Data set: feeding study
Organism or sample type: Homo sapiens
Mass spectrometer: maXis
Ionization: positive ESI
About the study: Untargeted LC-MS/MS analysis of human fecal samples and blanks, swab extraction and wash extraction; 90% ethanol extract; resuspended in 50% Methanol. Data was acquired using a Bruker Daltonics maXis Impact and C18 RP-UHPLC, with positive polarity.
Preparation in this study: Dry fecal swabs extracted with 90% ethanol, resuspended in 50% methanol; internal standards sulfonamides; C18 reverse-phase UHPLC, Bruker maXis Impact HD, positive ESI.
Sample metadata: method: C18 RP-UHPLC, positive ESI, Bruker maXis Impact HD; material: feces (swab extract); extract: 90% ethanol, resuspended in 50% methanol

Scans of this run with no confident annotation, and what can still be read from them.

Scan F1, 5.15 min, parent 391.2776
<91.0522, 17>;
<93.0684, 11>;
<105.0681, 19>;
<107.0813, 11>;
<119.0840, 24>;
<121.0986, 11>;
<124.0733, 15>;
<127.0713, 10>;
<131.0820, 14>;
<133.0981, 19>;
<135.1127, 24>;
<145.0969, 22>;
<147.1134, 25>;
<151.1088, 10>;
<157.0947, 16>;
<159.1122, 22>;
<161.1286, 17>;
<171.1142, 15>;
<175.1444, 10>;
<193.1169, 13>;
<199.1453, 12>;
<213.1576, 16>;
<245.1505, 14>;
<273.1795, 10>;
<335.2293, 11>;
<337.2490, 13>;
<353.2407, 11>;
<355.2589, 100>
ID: Ion formula probably C24H37O4+. The selected precursor is its M+2 isotope peak.

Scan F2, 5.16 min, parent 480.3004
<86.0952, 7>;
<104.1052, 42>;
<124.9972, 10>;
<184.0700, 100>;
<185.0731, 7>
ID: By mass alone: 104.1052 C5H14NO+, 86.0952 C5H12N+. Often a marker: 104.1052 (choline); isomers are possible.

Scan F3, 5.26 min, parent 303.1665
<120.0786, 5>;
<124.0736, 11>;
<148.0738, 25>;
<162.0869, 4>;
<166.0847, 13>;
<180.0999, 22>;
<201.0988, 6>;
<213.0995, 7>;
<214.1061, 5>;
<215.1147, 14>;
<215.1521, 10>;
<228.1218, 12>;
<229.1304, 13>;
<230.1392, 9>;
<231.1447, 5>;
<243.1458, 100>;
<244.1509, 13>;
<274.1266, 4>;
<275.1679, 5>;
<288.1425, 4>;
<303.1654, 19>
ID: [M+H]+ of C17H22N2O3; a weak lead is CCC1=C(C)C(=O)NC1=Cc1[nH]c(C)c(CCC(=O)O)c1C or something close to it. Likely class: Tetrapyrroles and derivatives. A better scan would help confirm this.
Peak formulas, by exact mass: 243.1458 C15H19N2O+ loss of C2H4O2; 229.1304 C14H17N2O+ loss of C3H6O2; 215.1521 C14H19N2+ loss of C3H4O3; 213.0995 C13H13N2O+ loss of C4H10O2; 180.0999 C10H14NO2+; 166.0847 C9H12NO2+; 148.0738 C9H10NO+; 124.0736 C7H10NO+
Candidates for C17H22N2O3 [M+H]+, with the chance of each: CCC1=C(C)C(=O)NC1=Cc1[nH]c(C)c(CCC(=O)O)c1C 0.18; CCC1=C(CC)C(=Cc2[nH]cc(CCC(=O)O)c2C)NC1=O 0.04; CCC1=C(C)C(=O)NC1=Cc1cc(C)c(CCCC(=O)O)[nH]1 0.03; not listed 0.75

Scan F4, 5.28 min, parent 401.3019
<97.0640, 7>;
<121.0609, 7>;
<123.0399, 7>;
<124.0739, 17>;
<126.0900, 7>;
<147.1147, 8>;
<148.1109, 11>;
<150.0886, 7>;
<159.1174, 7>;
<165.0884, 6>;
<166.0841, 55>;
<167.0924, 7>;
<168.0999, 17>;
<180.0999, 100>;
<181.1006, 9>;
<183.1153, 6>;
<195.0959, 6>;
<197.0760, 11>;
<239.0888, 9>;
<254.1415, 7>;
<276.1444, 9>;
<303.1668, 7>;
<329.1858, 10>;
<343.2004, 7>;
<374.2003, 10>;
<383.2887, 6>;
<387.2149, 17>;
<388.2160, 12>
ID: Tentative formulas, best first: C21H41N2O5+ (score 0.22, explains 61%).

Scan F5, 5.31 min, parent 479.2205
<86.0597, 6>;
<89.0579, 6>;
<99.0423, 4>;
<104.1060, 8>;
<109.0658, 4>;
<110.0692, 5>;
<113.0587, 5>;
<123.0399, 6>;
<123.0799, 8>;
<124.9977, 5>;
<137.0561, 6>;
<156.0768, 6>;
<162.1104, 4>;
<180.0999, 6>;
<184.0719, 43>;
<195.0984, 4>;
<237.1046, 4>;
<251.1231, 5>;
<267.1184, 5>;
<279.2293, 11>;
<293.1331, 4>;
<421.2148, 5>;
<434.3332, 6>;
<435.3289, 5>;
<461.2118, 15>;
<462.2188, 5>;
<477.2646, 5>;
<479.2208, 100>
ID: Tentative formulas, best first: C24H35N2O6S+ (score 0.13, explains 87%). Mass differences fit H2O to 461.2118. By mass alone: 104.1060 C5H14NO+, 89.0579 C4H9O2+, 86.0597 C4H8NO+. Often a marker: 104.1060 (choline); isomers are possible.

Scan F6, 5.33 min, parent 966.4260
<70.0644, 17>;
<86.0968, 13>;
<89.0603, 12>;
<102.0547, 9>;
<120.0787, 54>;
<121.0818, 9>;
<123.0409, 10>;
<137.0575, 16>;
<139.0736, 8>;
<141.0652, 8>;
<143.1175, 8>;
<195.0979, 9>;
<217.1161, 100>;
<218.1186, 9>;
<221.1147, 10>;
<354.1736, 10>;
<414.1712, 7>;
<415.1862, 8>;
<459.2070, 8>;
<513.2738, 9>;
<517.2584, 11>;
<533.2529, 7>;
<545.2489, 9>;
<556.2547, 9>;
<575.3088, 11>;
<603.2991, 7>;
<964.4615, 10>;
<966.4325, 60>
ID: By mass alone: 102.0547 C4H8NO2+, 89.0603 C4H9O2+, 86.0968 C5H12N+, 70.0644 C4H8N+. Often a marker: 70.0644 (proline immonium); isomers are possible.

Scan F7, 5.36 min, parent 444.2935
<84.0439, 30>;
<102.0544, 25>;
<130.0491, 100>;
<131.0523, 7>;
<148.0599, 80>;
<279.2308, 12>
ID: [M+H]+ of C23H41NO7; a weak lead is 2-(17-carboxyheptadecanoylamino)pentanedioic acid, O=C(O)CCCCCCCCCCCCCCCCC(=O)NC(CCC(=O)O)C(=O)O or something close to it. Likely class: Carboxylic acids and derivatives.
Peak formulas, by exact mass: 279.2308 C18H31O2+; 148.0599 C5H10NO4+; 130.0491 C5H8NO3+; 102.0544 C4H8NO2+; 84.0439 C4H6NO+
Candidates for C23H41NO7 [M+H]+, with the chance of each: 2-(17-carboxyheptadecanoylamino)pentanedioic acid, O=C(O)CCCCCCCCCCCCCCCCC(=O)NC(CCC(=O)O)C(=O)O 0.17; O=C(O)CCC(NC(=O)CCCCCCCC1OC1CCCCCCCCO)C(=O)O (in silico) 0.05; CCCCCCC(O)CC1OC1CCCCCCCC(=O)NC(CCC(=O)O)C(=O)O (in silico) 0.04; not listed 0.74

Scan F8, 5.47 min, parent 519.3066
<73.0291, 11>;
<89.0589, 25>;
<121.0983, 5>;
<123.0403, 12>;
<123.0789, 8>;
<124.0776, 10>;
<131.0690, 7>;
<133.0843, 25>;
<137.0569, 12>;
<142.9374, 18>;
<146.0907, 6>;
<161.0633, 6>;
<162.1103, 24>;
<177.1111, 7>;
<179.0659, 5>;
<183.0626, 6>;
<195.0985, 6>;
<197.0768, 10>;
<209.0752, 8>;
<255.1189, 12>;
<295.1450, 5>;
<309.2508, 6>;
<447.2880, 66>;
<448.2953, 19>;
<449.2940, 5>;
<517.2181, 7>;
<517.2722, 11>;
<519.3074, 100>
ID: By mass alone: 89.0589 C4H9O2+, 73.0291 C3H5O2+. Often a marker: 89.0589 (polyethylene glycol unit); isomers are possible.

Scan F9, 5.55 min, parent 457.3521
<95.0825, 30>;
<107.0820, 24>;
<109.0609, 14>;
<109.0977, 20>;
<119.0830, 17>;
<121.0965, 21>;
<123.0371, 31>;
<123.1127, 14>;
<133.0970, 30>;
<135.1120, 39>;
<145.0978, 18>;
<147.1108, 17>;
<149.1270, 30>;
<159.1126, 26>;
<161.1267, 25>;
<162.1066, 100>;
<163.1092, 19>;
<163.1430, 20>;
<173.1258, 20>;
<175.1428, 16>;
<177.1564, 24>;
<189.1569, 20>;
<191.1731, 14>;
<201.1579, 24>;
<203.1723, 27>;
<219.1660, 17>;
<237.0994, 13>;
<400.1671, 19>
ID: By mass alone: 147.1108 C6H15N2O2+.

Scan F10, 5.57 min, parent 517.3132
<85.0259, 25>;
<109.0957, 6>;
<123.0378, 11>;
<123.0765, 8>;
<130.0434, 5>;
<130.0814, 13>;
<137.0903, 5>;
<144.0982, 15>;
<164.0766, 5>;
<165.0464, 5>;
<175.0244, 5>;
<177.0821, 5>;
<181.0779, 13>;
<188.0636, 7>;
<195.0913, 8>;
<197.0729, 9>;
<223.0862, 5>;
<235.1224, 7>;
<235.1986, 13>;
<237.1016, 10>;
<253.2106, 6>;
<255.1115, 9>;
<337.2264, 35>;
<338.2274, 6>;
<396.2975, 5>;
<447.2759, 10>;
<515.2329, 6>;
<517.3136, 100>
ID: Ion formula probably C27H49O7S+. A better scan would help confirm this.

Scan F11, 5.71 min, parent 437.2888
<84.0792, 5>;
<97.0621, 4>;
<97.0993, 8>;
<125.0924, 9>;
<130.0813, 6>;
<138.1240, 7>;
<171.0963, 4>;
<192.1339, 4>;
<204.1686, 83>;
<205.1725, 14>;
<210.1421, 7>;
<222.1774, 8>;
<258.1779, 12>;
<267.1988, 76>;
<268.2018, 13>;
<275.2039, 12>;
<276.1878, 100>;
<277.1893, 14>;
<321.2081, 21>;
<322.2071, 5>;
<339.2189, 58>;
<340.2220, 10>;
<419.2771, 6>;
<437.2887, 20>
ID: By mass alone: 97.0993 C7H13+, 84.0792 C5H10N+.

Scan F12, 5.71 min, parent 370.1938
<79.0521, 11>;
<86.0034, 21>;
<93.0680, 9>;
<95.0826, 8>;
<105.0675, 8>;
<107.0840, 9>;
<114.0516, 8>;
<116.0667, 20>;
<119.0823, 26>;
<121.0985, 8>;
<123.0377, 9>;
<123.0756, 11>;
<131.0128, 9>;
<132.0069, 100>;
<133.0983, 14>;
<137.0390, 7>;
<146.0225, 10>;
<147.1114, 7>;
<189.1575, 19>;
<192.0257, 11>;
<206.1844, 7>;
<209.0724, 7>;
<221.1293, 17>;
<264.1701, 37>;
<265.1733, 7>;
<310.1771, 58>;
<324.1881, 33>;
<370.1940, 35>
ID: Tentative formulas, best first: C17H28N3O6+ (score 0.23, explains 88%). Mass differences fit CH2O2 to 324.1881.

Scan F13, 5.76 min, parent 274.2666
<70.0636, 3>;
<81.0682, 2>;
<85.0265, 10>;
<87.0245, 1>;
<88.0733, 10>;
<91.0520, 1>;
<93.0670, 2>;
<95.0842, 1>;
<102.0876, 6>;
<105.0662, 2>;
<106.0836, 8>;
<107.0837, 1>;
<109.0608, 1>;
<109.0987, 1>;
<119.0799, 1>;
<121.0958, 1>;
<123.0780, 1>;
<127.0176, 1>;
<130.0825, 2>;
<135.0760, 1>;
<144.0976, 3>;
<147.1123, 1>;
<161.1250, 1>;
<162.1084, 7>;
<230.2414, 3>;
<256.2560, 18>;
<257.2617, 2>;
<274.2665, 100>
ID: Mass differences fit H2O to 256.2560. By mass alone: 70.0636 C4H8N+. Often a marker: 70.0636 (proline immonium); isomers are possible.

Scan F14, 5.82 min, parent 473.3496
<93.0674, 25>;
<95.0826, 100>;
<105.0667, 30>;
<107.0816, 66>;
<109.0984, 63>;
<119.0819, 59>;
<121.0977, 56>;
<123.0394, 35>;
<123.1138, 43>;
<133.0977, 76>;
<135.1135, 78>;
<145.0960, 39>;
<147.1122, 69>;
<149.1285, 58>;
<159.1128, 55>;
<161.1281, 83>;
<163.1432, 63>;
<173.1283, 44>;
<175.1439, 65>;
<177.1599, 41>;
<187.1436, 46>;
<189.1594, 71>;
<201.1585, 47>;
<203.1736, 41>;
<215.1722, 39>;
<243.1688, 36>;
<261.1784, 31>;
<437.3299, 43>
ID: Mass differences fit 2 H2O to 437.3299.

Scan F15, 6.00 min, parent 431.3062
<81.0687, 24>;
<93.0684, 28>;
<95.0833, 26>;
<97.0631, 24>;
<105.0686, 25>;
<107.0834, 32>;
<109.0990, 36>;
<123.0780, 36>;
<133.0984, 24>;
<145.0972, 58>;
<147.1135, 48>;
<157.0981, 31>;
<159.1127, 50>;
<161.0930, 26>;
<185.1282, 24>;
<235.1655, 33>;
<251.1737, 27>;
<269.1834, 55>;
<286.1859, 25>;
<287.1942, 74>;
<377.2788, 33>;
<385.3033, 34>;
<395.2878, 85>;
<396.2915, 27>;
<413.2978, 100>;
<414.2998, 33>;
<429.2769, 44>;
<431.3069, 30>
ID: Ion formula probably C22H43N2O6+. The call may need more than this one scan.
Peak formulas, by exact mass: 431.3069 C22H43N2O6+ (precursor); 413.2978 C22H41N2O5+ loss of H2O; 395.2878 C22H39N2O4+ loss of 2 H2O; 385.3033 C21H41N2O4+ loss of CH2O2; 377.2788 C22H37N2O3+ loss of 3 H2O; 287.1942 C14H27N2O4+; 269.1834 C14H25N2O3+; 235.1655 C10H23N2O4+; 185.1282 C9H17N2O2+; 161.0930 C6H13N2O3+; 159.1127 C7H15N2O2+; 157.0981 C7H13N2O2+; 147.1135 C6H15N2O2+; 145.0972 C6H13N2O2+; 133.0984 C5H13N2O2+; 109.0990 C8H13+; 107.0834 C8H11+; 105.0686 C8H9+; 97.0631 C6H9O+; 93.0684 C7H9+; 81.0687 C6H9+
Candidates for C22H42N2O6 [M+H]+, with the chance of each: N-3-hydroxy-13-methyl-hexadecanoyl glycyl-serine, CC(C)CCCCCCCCCCCC(O)CC(=O)NCC(=O)NC(CO)C(=O)O 0.28; not listed 0.72

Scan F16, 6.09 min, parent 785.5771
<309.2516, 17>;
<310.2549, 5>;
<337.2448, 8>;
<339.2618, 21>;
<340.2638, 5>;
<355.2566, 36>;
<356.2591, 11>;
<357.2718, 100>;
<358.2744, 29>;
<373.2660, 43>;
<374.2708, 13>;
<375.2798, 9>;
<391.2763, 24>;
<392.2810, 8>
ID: Ion formula probably C48H79O8+. The selected precursor is its M+2 isotope peak.

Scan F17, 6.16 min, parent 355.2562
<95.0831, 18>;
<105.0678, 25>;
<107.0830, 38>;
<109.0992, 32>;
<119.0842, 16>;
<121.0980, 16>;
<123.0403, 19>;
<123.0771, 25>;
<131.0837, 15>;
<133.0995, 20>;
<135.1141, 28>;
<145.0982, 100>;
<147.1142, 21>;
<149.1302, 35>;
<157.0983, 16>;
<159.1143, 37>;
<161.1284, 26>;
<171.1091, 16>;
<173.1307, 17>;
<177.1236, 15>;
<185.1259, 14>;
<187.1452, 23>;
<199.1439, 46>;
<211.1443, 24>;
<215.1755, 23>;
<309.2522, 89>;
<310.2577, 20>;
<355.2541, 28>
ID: Tentative formulas, best first: C19H35N2O4+ (score 0.74, explains 91%). The first would be C19H34N2O4 as [M+H]+. If C19H35N2O4+: main product ions: 309.2522 C18H33N2O2+, 215.1755 C11H23N2O2+, 211.1443 C11H19N2O2+, 199.1439 C10H19N2O2+, 187.1452 C9H19N2O2+, 185.1259 C9H17N2O2+, 177.1236 C7H17N2O3+, 173.1307 C13H17+, 161.1284 C7H17N2O2+, 159.1143 C7H15N2O2+, 157.0983 C7H13N2O2+, 147.1142 C6H15N2O2+, 145.0982 C6H13N2O2+, 135.1141 C5H15N2O2+, 133.0995 C10H13+, 131.0837 C10H11+, 121.0980 C4H13N2O2+, 119.0842 C9H11+, 109.0992 C8H13+, 107.0830 C3H11N2O2+, 105.0678 C8H9+. Mass differences fit CH2O2 to 309.2522.

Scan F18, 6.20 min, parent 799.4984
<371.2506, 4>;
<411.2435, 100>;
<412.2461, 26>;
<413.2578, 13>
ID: Ion formula probably C48H72NaO8+. Some main peaks are unassigned, so the spectrum may be mixed.

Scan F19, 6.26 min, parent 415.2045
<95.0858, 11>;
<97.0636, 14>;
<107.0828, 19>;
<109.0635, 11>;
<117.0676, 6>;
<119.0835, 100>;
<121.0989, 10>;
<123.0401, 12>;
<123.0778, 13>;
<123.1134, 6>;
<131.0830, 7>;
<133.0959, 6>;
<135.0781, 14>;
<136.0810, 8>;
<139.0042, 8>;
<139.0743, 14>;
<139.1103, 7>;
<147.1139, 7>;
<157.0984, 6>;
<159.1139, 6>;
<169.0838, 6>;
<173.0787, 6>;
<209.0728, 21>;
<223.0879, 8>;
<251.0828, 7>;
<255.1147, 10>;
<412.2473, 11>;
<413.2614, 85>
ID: Ion formula probably C22H32NaO6+. A better scan would help confirm this.
Peak formulas, by exact mass: 135.0781 C7H12NaO+; 95.0858 C7H11+
